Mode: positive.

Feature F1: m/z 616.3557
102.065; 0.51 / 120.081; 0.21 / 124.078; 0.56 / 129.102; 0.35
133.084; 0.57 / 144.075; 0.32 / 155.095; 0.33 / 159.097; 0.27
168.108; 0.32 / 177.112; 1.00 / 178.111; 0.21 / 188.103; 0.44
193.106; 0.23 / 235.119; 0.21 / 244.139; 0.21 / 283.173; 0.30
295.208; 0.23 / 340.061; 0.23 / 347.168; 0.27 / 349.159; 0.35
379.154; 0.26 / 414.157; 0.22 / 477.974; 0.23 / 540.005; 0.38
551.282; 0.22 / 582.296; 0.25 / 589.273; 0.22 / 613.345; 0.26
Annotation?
Small ions: 144.075 C5H10N3O2+, 120.081 C8H10N+, 102.065 C3H8N3O+. No confident formula. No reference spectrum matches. Elutes at 336 s.

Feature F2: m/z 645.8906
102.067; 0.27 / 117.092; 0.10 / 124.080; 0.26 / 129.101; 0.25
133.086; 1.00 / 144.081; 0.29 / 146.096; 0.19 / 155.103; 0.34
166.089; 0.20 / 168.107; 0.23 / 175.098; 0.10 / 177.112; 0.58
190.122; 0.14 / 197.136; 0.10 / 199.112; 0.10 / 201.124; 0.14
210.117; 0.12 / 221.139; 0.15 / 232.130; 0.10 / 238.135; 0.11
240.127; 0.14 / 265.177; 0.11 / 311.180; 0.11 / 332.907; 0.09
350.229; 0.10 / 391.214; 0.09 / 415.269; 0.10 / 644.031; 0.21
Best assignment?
Small ions: 146.096 C10H12N+, 144.081 C10H10N+, 117.092 C6H13O2+. No confident formula. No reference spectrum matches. Elutes at 306 s.

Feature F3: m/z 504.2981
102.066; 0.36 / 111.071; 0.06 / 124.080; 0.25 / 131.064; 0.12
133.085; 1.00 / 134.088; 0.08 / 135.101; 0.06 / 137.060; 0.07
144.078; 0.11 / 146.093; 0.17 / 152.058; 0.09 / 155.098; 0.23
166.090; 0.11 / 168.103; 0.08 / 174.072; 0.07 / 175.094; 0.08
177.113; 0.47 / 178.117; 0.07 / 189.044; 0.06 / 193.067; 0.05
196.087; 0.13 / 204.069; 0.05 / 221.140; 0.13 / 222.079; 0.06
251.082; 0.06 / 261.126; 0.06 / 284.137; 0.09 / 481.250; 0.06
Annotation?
Ion C21H46NO12+, likely [M+NH4]+ of C21H42O12; structure open. A better scan would help confirm this. Elutes at 319 s.
Candidates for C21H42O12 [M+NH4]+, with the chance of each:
  COC(=O)COCCOCCOCCOCCOCCOCCOCCOCCOCCO (23%)
  O=C(O)CCOCCOCCOCCOCCOCCOCCOCCOCCOCCO (19%)
  other (58%)
Peak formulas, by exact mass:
  133.085 = C6H13O3+
  135.101 = C6H15O3+
  137.060 = C8H9O2+
  168.103 = C9H14NO2+
  177.113 = C8H17O4+
  261.126 = C19H17O+

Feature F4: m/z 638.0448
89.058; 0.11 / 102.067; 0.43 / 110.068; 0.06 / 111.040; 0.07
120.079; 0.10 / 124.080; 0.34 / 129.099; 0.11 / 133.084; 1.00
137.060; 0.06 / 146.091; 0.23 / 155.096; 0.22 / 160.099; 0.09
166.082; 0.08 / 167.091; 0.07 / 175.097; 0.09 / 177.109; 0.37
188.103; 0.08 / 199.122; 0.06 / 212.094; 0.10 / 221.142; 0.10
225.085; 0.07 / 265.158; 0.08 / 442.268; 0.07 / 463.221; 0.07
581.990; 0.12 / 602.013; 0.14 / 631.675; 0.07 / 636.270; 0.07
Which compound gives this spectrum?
Small ions: 146.091 C5H12N3O2+, 89.058 C4H9O2+. No confident formula. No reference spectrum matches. Elutes at 338 s.

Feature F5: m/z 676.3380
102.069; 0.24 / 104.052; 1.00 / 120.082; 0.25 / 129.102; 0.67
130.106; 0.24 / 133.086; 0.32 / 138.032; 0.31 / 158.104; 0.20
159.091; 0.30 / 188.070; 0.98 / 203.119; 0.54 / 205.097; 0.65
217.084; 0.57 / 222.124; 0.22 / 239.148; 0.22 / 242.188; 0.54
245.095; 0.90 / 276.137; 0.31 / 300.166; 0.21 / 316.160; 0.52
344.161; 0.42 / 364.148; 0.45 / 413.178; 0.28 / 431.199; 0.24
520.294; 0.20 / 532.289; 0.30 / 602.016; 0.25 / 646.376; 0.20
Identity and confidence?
No confident formula. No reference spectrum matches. Elutes at 383 s.

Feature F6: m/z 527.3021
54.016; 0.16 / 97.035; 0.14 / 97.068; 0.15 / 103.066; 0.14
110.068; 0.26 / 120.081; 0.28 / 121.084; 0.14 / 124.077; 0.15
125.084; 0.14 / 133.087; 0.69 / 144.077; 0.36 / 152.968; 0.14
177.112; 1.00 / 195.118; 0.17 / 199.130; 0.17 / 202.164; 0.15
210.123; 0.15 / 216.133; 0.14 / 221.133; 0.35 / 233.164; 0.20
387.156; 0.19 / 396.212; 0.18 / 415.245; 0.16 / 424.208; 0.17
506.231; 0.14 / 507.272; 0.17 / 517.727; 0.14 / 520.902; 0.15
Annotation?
Small ions: 124.077 C7H10NO+, 120.081 C8H10N+. No confident formula. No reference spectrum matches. Elutes at 289 s.

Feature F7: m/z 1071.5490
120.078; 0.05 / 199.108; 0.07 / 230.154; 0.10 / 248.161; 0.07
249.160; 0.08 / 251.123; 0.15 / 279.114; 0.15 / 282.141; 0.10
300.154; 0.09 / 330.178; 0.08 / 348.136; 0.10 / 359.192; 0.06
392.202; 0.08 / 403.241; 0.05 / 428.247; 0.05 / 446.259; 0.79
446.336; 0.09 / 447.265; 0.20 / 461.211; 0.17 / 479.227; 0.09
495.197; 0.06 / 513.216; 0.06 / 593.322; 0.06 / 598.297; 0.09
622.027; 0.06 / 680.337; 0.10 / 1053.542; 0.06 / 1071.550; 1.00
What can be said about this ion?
Ion C51H79N10O13S+, likely [M+H]+ of C51H78N10O13S; structure open. Elutes at 283 s.
Peak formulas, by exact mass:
  230.154 = C15H20NO+
  1053.542 = C51H77N10O12S+ (loss of H2O)
  1071.550 = C51H79N10O13S+ precursor

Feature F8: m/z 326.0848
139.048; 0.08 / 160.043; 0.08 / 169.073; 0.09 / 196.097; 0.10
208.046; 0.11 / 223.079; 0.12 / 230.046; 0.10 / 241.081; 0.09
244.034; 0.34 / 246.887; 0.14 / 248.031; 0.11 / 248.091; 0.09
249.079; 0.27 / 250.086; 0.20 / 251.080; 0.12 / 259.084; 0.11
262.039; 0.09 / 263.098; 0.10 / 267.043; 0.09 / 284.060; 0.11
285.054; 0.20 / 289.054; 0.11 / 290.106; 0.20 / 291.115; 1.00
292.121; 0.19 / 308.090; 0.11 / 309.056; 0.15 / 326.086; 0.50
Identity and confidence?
[M+H]+ of C18H13ClFN3; best candidate, uncertain: Midazolam, Cc1ncc2n1-c1ccc(Cl)cc1C(c1ccccc1F)=NC2. Elutes at 304 s.

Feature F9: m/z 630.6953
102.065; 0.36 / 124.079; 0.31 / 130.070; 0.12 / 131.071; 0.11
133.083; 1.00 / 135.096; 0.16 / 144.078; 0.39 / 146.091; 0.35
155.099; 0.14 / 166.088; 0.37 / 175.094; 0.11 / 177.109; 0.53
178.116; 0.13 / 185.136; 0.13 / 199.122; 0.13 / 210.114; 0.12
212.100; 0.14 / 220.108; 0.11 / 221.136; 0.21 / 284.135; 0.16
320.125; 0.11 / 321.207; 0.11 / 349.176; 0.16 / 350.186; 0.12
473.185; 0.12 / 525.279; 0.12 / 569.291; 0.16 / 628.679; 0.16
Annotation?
Small ions: 146.091 C5H12N3O2+, 102.065 C3H8N3O+. No confident formula. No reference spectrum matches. Elutes at 337 s.

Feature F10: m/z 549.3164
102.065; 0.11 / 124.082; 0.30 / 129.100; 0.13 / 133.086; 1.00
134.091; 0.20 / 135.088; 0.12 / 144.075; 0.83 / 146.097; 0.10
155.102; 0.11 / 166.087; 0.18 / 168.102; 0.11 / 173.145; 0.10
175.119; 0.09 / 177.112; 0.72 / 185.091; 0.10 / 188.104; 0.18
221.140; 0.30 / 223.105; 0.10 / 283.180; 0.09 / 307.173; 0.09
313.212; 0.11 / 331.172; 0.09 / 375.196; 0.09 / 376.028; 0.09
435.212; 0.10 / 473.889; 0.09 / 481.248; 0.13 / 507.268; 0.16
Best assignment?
Neutral losses: C3H6 to 507.268. Small ions: 102.065 C3H8N3O+. No confident formula. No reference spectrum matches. Elutes at 292 s.

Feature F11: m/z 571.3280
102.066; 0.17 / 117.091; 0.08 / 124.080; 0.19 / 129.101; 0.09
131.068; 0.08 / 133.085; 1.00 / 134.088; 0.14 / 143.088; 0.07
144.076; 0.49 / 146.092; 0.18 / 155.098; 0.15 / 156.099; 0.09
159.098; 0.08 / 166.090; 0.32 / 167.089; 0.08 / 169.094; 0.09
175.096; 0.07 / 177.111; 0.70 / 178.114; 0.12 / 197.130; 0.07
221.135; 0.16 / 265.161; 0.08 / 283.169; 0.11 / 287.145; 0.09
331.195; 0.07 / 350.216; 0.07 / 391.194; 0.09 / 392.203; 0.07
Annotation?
Tentative composition C26H51O13+. A better scan would help confirm this. Elutes at 295 s.
Peak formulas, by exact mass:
  117.091 = C6H13O2+
  133.085 = C6H13O3+
  175.096 = C8H15O4+
  177.111 = C8H17O4+
  283.169 = C19H23O2+

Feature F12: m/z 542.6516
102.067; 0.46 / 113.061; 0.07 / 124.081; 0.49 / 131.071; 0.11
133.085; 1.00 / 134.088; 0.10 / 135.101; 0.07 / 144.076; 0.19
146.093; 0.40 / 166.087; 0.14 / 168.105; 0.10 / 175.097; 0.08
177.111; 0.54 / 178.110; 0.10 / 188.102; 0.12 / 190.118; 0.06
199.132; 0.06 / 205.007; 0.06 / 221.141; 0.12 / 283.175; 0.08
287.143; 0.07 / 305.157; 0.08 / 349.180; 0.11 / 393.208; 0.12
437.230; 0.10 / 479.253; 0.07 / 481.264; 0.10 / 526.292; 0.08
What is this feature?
Small ions: 144.076 C5H10N3O2+, 135.101 C6H15O3+. No confident formula. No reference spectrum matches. Elutes at 326 s.

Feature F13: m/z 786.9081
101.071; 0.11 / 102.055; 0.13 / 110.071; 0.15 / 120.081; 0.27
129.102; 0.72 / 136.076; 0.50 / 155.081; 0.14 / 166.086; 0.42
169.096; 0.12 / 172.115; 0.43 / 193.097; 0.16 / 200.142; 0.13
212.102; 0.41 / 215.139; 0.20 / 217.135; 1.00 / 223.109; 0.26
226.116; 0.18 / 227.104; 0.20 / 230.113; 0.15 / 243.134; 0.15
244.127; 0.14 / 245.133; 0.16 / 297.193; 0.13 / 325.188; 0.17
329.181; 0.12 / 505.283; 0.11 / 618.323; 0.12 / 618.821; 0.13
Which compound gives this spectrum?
Small ions: 136.076 C8H10NO+, 120.081 C8H10N+, 102.055 C4H8NO2+, 101.071 C4H9N2O+. No confident formula. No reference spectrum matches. Elutes at 354 s.

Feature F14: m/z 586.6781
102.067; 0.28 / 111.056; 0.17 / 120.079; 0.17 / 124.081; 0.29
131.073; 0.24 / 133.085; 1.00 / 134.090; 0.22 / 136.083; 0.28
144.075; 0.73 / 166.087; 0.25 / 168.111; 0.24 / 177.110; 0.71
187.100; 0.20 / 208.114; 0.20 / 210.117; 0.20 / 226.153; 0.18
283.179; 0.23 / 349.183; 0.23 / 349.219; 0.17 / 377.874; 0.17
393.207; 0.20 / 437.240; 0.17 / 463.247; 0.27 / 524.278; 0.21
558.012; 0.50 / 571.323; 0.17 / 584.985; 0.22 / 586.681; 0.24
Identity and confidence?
Small ions: 144.075 C5H10N3O2+, 111.056 C5H7N2O+. No confident formula. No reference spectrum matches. Elutes at 332 s.

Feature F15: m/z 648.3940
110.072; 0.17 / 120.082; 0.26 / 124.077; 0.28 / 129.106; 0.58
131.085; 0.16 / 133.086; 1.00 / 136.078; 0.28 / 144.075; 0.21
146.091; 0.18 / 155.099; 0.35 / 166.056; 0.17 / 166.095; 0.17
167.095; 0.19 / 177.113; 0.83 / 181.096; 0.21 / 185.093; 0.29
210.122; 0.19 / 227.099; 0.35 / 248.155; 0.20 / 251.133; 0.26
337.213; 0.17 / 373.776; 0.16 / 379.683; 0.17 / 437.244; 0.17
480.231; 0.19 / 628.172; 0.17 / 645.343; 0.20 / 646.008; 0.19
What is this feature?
Small ions: 146.091 C5H12N3O2+, 124.077 C7H10NO+, 120.082 C8H10N+. No confident formula. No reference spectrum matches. Elutes at 310 s.

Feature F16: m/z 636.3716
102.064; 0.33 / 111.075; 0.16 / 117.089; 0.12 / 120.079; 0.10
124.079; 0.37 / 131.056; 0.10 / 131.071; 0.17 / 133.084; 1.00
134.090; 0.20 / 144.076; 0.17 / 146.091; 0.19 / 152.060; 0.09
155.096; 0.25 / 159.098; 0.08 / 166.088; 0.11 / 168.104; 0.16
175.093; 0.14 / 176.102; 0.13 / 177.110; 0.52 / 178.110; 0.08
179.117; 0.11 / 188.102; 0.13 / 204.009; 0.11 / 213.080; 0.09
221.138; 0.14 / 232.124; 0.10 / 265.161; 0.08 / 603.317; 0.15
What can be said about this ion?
Small ions: 146.091 C5H12N3O2+, 144.076 C5H10N3O2+. No confident formula. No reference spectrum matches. Elutes at 337 s.

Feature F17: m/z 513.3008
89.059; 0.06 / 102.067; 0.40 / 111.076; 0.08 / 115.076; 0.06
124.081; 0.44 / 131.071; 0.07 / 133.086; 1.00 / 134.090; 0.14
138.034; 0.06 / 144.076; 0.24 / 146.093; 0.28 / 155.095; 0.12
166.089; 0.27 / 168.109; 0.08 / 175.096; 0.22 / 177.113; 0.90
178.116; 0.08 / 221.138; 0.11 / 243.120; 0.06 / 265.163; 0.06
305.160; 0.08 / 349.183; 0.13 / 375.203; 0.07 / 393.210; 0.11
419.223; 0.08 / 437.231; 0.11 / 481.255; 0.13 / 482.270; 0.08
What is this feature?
Small ions: 115.076 C6H11O2+, 89.059 C4H9O2+. No confident formula. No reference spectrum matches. Elutes at 321 s.

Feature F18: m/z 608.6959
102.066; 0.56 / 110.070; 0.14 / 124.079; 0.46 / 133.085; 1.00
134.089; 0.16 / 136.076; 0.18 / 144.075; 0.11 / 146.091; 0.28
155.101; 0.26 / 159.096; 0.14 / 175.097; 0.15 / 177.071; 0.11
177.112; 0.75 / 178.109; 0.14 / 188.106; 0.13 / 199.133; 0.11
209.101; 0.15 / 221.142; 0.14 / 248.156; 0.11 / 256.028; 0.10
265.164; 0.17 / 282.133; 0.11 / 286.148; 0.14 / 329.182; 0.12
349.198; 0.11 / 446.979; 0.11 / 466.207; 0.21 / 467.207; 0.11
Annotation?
Small ions: 146.091 C5H12N3O2+, 144.075 C5H10N3O2+. No confident formula. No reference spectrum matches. Elutes at 336 s.

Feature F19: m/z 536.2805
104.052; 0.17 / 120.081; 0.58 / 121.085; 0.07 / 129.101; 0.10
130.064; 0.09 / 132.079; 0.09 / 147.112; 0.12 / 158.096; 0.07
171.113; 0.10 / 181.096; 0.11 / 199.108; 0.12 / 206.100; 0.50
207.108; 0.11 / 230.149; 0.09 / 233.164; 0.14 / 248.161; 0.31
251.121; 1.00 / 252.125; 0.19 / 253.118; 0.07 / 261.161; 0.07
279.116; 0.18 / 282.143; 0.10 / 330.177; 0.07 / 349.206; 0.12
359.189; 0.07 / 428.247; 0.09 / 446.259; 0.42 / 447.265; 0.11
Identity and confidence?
Small ions: 158.096 C11H12N+, 130.064 C9H8N+, 120.081 C8H10N+. No confident formula. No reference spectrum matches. Elutes at 282 s.

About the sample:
Organism: Homo sapiens
Mass spectrometer: maXis
Study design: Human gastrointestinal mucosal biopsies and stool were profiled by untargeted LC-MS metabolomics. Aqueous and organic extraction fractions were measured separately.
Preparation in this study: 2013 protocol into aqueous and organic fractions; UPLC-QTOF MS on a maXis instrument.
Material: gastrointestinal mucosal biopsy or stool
Method: aqueous extract, maXis
Dataset: Human dataset
Accession: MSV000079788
